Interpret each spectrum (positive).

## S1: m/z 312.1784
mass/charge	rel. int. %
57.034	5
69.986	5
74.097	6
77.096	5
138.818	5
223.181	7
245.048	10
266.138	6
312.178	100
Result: Composition C14H27NNaO5+; not identified further. Another ion of the same compound would help confirm this. Retention time: 158 s.

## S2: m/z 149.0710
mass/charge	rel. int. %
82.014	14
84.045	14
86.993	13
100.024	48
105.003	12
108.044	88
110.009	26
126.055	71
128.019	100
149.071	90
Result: Tentative composition C8H9N2O+. A better scan would help confirm this. Some main peaks are unassigned, so the spectrum may be mixed. Retention time: 159 s.

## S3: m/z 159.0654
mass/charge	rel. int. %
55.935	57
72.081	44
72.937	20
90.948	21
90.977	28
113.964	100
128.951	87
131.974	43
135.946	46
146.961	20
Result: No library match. Formula: undetermined. Retention time: 159 s.

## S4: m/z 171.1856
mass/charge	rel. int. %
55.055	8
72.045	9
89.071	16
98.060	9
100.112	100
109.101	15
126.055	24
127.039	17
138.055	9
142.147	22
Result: Peaks explained: 100.112 C6H14N+, 55.055 C4H7+. Ion C10H23N2+, likely [M+H]+ of C10H22N2; structure open. Confidence 0.89. Retention time: 159 s.

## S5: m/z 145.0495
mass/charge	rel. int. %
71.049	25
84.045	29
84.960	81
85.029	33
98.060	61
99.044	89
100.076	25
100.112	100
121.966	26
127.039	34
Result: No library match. Formula: undetermined. Losses from the precursor: H2O to 127.039, CH2O2 to 99.044, C2H4O2 to 85.029, C2H2O3 to 71.049. Fragments with one fitting formula: 127.039 C6H7O3+, 99.044 C5H7O2+, 85.029 C4H5O2+, 84.045 C4H6NO+, 71.049 C4H7O+. Possible markers: 84.045 (glutamate or glutamine fragment). Retention time: 161 s.

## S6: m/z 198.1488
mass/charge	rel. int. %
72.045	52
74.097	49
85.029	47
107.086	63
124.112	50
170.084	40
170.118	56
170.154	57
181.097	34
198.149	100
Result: Peaks explained: 170.154 C10H20NO+, 107.086 C8H11+. Tentative composition C11H20NO2+. Confidence 0.83. Retention time: 162 s.

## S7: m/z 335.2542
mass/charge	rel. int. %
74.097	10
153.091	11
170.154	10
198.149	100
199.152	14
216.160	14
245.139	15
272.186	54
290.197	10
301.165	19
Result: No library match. Formula: undetermined. Losses from the precursor: C2H7N to 290.197. Fragments with one fitting formula: 170.154 C10H20NO+, 74.097 C4H12N+. Retention time: 163 s.

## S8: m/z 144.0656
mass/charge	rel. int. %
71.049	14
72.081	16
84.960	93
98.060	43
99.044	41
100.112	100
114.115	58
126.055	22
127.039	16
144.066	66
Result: Assigned ions: 99.044 C5H7O2+, 98.060 C5H8NO+. Composition C6H10NO3+; not identified further. Some main peaks are unassigned, so the spectrum may be mixed. Retention time: 164 s.

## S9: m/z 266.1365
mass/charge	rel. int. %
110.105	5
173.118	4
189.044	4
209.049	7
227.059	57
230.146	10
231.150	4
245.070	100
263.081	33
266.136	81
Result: Composition C12H21NNaO4+; not identified further. Another ion of the same compound would help confirm this. Some main peaks are unassigned, so the spectrum may be mixed. Retention time: 171 s.

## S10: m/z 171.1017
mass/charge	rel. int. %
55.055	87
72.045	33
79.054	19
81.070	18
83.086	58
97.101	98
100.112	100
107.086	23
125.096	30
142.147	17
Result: Assigned ions: 97.101 C7H13+, 83.086 C6H11+, 55.055 C4H7+. Ion C9H15O3+, likely [M+H]+ of C9H14O3; structure open. Confidence 0.76. Retention time: 172 s.

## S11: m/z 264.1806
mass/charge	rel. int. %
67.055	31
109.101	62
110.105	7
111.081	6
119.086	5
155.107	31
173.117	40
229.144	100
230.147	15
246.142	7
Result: Assigned ions: 229.144 C12H21O4+, 109.101 C8H13+. A weak lead: MG 9:1;O, C12H22O5, [M+NH4]+. Confidence 0.55. Retention time: 173 s.

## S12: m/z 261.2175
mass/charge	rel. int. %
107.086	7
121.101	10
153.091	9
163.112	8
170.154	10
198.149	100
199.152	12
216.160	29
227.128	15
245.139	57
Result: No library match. Formula: undetermined. Losses from the precursor: C2H7N to 216.160, C3H9NO2 to 170.154. Fragments with one fitting formula: 170.154 C10H20NO+. Retention time: 174 s.

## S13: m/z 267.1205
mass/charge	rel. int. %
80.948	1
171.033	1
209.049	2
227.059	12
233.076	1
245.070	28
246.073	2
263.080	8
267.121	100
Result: Composition C12H20NaO5+; not identified further. Another ion of the same compound would help confirm this. Retention time: 174 s.

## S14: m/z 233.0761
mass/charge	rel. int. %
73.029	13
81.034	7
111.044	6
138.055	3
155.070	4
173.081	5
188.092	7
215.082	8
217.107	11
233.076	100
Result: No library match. Formula: undetermined. Fragments with one fitting formula: 155.070 C8H11O3+, 81.034 C5H5O+, 73.029 C3H5O2+. Retention time: 174 s.

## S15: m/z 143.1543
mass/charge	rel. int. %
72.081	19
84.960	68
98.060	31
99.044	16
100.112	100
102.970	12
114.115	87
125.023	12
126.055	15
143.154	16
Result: Fragment formulas: 100.112 C6H14N+, 72.081 C4H10N+. Ion C8H19N2+, likely [M+H]+ of C8H18N2; structure open. Confidence 0.81. Retention time: 175 s.

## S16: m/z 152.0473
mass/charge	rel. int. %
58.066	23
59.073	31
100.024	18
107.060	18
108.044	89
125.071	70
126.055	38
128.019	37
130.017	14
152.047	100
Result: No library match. Formula: undetermined. Fragments with one fitting formula: 108.044 C6H6NO+, 58.066 C3H8N+. Retention time: 176 s.

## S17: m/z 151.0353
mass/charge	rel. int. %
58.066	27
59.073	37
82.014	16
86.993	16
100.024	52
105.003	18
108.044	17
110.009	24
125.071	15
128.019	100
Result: Likely magnesium adduct ion: MgC5H7N2O2+. A better scan would help confirm this. Confidence 0.77. Retention time: 177 s.

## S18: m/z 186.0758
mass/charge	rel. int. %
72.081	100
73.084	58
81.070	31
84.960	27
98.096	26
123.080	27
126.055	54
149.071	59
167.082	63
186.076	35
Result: Tentative composition C8H12NO4+. This spectrum alone may not be enough to confirm it. Retention time: 178 s.

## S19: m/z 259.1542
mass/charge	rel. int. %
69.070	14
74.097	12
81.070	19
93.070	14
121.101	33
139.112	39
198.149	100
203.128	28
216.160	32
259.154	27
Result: Composition C13H23O5+; not identified further. Confidence 0.99. Retention time: 179 s.

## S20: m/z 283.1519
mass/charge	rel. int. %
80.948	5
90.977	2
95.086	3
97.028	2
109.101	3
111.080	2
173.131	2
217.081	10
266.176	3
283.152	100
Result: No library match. Formula: undetermined. Fragments with one fitting formula: 111.080 C7H11O+, 109.101 C8H13+, 95.086 C7H11+. Retention time: 179 s.

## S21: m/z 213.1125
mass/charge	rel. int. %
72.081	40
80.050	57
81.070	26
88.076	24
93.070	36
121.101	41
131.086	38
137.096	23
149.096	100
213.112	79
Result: Assigned ions: 149.096 C10H13O+, 121.101 C9H13+. Ion C11H17O4+, likely [M+H]+ of C11H16O4; structure open. Confidence 0.88. Retention time: 180 s.

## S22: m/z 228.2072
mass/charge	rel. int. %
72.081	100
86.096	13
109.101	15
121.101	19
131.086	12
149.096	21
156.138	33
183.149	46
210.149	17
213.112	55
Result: Composition C12H26N3O+; not identified further. A better scan would help confirm this. Confidence 0.94. Retention time: 180 s.

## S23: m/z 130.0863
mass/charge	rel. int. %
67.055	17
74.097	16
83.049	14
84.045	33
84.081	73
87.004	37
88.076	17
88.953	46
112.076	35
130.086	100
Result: Fragment formulas: 112.076 C6H10NO+, 84.081 C5H10N+, 84.045 C4H6NO+, 67.055 C5H7+. Ion C6H12NO2+, likely [M+H]+ of C6H11NO2; structure open. Confidence 0.80. Retention time: 181 s.

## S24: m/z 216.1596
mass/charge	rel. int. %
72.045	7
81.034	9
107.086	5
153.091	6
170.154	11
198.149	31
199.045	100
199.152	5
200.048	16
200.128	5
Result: Assigned ions: 198.149 C11H20NO2+, 170.154 C10H20NO+, 81.034 C5H5O+. Ion C11H22NO3+, likely [M+H]+ of C11H21NO3; structure open. Some main peaks are unassigned, so the spectrum may be mixed. Retention time: 182 s.

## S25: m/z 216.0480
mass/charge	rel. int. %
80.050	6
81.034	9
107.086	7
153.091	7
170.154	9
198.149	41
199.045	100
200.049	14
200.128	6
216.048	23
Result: Ion C12H10NOS+, likely [M+H]+ of C12H9NOS; structure open. A better scan would help confirm this. Confidence 0.78. Retention time: 182 s.
Ranked candidates for C12H9NOS [M+H]+: 0.36 10H-phenothiazine 5-oxide, O=S1c2ccccc2Nc2ccccc21; 0.09 10-oxido-10H-phenothiazin-10-ium, [O-][NH+]1c2ccccc2Sc2ccccc21; 0.03 O=S1c2ccc(cc2)Nc2ccc1cc2; 0.52 not listed

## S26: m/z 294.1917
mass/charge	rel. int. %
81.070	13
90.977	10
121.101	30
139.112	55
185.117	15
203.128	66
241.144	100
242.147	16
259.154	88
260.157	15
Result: Main product ions: 259.154 C13H23O5+, 241.144 C13H21O4+, 203.128 C10H19O4+. Probably MG 10:1;O2, C13H24O6, as [M+NH4]+. Confidence 0.77. Retention time: 182 s.

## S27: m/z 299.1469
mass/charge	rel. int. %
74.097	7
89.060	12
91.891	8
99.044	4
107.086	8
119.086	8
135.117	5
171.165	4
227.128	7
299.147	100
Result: Probably MG 10:1;O2, C13H24O6, as [M+Na]+. Another ion of the same compound would help confirm this. Confidence 0.71. Retention time: 183 s.

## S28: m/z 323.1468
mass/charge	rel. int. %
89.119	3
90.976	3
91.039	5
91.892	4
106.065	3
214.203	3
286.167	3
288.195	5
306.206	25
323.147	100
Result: Composition C15H24NaO6+; not identified further. Another ion of the same compound would help confirm this. Retention time: 185 s.

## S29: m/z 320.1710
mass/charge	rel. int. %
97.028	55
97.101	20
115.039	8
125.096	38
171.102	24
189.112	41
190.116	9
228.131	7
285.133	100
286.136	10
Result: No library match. Tentative formulas, best first: C14H26NO7+ (72% of fragment height). Assuming C14H26NO7+: peaks explained: 285.133 C14H21O6+, 189.112 C9H17O4+, 125.096 C8H13O+, 97.028 C5H5O2+. Losses from the precursor: H2O + NH3 to 285.133. Retention time: 186 s.

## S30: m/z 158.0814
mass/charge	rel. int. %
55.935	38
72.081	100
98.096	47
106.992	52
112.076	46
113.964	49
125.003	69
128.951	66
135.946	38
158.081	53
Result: Fragment formulas: 112.076 C6H10NO+, 72.081 C4H10N+. Ion C7H12NO3+, likely [M+H]+ of C7H11NO3; structure open. Retention time: 189 s.

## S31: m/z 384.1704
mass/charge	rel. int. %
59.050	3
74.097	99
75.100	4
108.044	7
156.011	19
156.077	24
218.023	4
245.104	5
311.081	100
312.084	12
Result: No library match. Tentative formulas, best first: C24H22N3O2+ (65% of fragment height); C16H26N5O4S+ (84% of fragment height). Fragments with one fitting formula: 156.077 C6H10N3O2+, 108.044 C6H6NO+, 74.097 C4H12N+. Retention time: 192 s.

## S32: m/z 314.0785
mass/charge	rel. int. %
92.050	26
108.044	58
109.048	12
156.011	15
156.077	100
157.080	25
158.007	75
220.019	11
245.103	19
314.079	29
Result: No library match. Formula: undetermined. Fragments with one fitting formula: 156.077 C6H10N3O2+, 108.044 C6H6NO+, 92.050 C6H6N+. Retention time: 192 s.

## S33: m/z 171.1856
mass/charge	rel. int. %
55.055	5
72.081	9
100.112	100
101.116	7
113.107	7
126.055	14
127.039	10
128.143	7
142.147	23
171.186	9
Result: Assigned ions: 128.143 C8H18N+, 113.107 C6H13N2+, 100.112 C6H14N+, 72.081 C4H10N+. Ion C10H23N2+, likely [M+H]+ of C10H22N2; structure open. Confidence 0.90. Retention time: 194 s.

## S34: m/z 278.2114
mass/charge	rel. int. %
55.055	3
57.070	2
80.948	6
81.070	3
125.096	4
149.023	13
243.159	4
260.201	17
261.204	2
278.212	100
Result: Assigned ions: 260.201 C17H26NO+, 125.096 C8H13O+. Tentative composition C17H28NO2+. Retention time: 195 s.

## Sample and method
Source: Homo sapiens
Acquired on: Q Exactive
Study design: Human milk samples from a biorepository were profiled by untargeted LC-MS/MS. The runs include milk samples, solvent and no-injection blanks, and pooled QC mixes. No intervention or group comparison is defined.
Sample: material: human milk
